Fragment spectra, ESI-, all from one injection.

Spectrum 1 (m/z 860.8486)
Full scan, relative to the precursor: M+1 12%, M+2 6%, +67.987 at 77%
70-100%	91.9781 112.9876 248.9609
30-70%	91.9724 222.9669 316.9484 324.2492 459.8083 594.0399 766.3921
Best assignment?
Reads as salt cluster ion (C13H13O26Na12-). Confidence 0.59. Retention time: 26.9 min. CE 27.5.

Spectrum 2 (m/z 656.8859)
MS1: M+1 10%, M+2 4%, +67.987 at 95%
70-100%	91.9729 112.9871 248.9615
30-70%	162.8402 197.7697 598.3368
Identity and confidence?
Likely inorganic or metal-containing ion. Confidence 0.80. Retention time: 27.1 min. CE 27.5.

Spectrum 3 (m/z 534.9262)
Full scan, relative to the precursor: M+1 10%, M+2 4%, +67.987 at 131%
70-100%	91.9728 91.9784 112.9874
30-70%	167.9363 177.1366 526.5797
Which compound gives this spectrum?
Likely inorganic or metal-containing ion. Confidence 0.80. Retention time: 27.1 min. CE 27.5.

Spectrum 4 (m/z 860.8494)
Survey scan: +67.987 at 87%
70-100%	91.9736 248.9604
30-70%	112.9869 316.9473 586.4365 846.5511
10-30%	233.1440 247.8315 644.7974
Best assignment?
Reads as salt cluster ion (C13H13O26Na12-). Confidence 0.68. Retention time: 27.2 min. CE 27.5.

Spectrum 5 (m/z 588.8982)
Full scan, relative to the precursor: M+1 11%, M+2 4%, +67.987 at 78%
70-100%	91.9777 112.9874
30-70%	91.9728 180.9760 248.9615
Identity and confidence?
Likely inorganic or metal-containing ion. Confidence 0.80. Retention time: 27.0 min. CE 27.5.

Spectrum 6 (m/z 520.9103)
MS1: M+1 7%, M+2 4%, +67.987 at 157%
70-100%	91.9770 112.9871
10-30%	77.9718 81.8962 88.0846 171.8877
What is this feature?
Likely inorganic or metal-containing ion. Confidence 0.65. Retention time: 26.5 min. CE 27.5.

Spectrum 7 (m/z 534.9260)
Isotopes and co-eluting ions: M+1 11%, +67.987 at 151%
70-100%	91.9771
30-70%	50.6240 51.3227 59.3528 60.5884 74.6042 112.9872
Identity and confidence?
Likely inorganic or metal-containing ion. Confidence 0.80. Retention time: 26.7 min. CE 27.5.

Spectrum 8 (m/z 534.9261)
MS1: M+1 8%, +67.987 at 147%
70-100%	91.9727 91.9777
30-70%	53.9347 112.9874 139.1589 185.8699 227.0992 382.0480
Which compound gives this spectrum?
Likely inorganic or metal-containing ion. Confidence 0.65. Retention time: 26.4 min. CE 27.5.

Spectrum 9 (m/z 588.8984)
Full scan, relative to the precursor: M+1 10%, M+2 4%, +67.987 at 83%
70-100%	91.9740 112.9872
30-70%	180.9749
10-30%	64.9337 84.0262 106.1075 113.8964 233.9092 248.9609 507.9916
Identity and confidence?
Likely inorganic or metal-containing ion. Confidence 0.80. Retention time: 27.4 min. CE 27.5.

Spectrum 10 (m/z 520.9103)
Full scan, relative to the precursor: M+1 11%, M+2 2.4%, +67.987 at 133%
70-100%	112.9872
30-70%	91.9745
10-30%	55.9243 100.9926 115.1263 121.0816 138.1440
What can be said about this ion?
Likely inorganic or metal-containing ion. This scan alone may not settle the call. Confidence 0.78. Retention time: 27.2 min. CE 27.5.

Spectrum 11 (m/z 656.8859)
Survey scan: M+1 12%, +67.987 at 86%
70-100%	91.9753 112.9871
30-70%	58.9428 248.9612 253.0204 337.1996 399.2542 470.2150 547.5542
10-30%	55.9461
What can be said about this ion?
Likely inorganic or metal-containing ion. Confidence 0.65. Retention time: 26.7 min. CE 27.5.

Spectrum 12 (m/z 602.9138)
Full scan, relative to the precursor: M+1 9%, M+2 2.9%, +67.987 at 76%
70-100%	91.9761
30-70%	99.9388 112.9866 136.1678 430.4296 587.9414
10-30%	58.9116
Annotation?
Likely inorganic or metal-containing ion. Confidence 0.65. Retention time: 26.4 min. CE 27.5.

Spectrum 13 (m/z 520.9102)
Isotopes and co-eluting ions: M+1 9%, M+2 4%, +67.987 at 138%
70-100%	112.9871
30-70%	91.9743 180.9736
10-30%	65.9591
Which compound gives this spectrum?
Likely inorganic or metal-containing ion. Confidence 0.80. Retention time: 26.8 min. CE 27.5.

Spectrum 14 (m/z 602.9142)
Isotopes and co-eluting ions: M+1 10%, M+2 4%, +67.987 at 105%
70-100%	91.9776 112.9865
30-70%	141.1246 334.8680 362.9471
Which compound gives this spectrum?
Likely inorganic or metal-containing ion. Confidence 0.65. Retention time: 27.1 min. CE 27.5.

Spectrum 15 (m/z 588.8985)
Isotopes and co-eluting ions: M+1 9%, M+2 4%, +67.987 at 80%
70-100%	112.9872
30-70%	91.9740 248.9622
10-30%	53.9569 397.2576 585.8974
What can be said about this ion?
Likely inorganic or metal-containing ion. This scan alone may not settle the call. Confidence 0.78. Retention time: 26.7 min. CE 27.5.

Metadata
Acquired on: Thermo Q Exactive Orbitrap
Run type: blank
Project: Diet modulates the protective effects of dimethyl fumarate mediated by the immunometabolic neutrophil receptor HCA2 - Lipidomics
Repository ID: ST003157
